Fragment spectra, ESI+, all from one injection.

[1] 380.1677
strong (>30%): 214.062
medium (5-30%): 130.160 147.101 [C7H15O3+]
Annotation?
C18H23N5NaO3+; most likely C18H23N5O3 as [M+Na]+. No structure assigned. Another ion of the same compound would help confirm this. tR 1.7 min.

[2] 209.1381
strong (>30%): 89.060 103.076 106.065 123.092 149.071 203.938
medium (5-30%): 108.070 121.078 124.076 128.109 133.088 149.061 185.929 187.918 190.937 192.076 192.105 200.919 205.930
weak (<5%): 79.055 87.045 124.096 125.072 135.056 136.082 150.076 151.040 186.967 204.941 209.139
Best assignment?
The ion is C9H21O5+. Some main peaks are unassigned, so the spectrum may be mixed. tR 1.8 min.

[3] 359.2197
strong (>30%): 123.092 [C7H11N2+] 149.071 [C8H9N2O+] 167.120 [C9H15N2O+]
medium (5-30%): 87.045 [C4H7O2+] 89.061 166.100 167.104 [C6H11N6+] 168.123 193.100 271.159 314.160 [C16H20N5O2+]
weak (<5%): 103.040 124.096 315.168
Best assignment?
Ion formula probably C18H27N6O2+. tR 1.7 min.

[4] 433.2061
strong (>30%): 155.070 433.206 [precursor]
medium (5-30%): 83.050 [C5H7O+] 111.044 [C6H7O2+] 127.075 [C7H11O2+] 129.055 [C6H9O3+] 156.073 173.081 [C8H13O4+] 217.107 [C10H17O5+] 389.180 [C18H29O9+]
Identity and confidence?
Tentatively 1,4,7,14,17,20-hexaoxacyclohexacosane-8,13,21,26-tetrone, O=C1CCCCC(=O)OCCOCCOC(=O)CCCCC(=O)OCCOCCO1 (C20H32O10, [M+H]+). Likely class: Carboxylic acids and derivatives. tR 1.7 min.
Chance of each structure for C20H32O10 [M+H]+: 1,4,7,14,17,20-hexaoxacyclohexacosane-8,13,21,26-tetrone, O=C1CCCCC(=O)OCCOCCOC(=O)CCCCC(=O)OCCOCCO1 (0.67) | none of these (0.33)

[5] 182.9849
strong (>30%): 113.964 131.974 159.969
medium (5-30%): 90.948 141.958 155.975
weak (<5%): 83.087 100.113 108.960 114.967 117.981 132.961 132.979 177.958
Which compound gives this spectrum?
Reads as inorganic or metal-containing ion. tR 1.7 min.

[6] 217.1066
strong (>30%): 111.044 [C6H7O2+] 155.070 173.081 [C8H13O4+] 217.107 [precursor]
medium (5-30%): 83.050 [C5H7O+] 89.060 [C4H9O2+] 101.060 [C5H9O2+] 127.075 [C7H11O2+] 129.055 [C6H9O3+] 156.073 174.084 194.943 199.097 [C10H15O4+]
weak (<5%): 85.065 [C5H9O+] 87.044 89.024 112.047
Best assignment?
Tentatively Lactone G (AA-DEG), O=C1CCCCC(=O)OCCOCCO1 (C10H16O5, [M+H]+). tR 1.8 min.
Chance of each structure for C10H16O5 [M+H]+: Lactone G (AA-DEG), O=C1CCCCC(=O)OCCOCCO1 (0.63) | none of these (0.37)

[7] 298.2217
strong (>30%): 89.060 [C4H9O2+] 103.076 [C5H11O2+] 133.086 253.164 [C11H25O6+]
medium (5-30%): 87.045 [C4H7O2+] 103.039 [C4H7O3+] 109.078 117.056 [C5H9O3+] 123.093 147.103 [C7H15O3+] 149.071 177.114 253.139 254.167 263.117 298.222 [precursor]
weak (<5%): 107.071 [C4H11O3+] 150.076 165.114 253.128
Annotation?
Ion formula probably C13H32NO6+. tR 1.7 min.

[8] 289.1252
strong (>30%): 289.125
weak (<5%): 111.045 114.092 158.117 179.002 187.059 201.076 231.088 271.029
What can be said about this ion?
The ion is C11H22NaO7+. Another ion of the same compound would help confirm this. tR 1.8 min.

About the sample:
Organism or sample type: Homo sapiens
Acquired on: Q Exactive
Study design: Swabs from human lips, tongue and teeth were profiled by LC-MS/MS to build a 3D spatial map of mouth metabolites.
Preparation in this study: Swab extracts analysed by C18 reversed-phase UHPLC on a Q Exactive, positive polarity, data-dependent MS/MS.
Material: mouth swab
Method: C18 RP-UHPLC, Q Exactive, positive mode
Study: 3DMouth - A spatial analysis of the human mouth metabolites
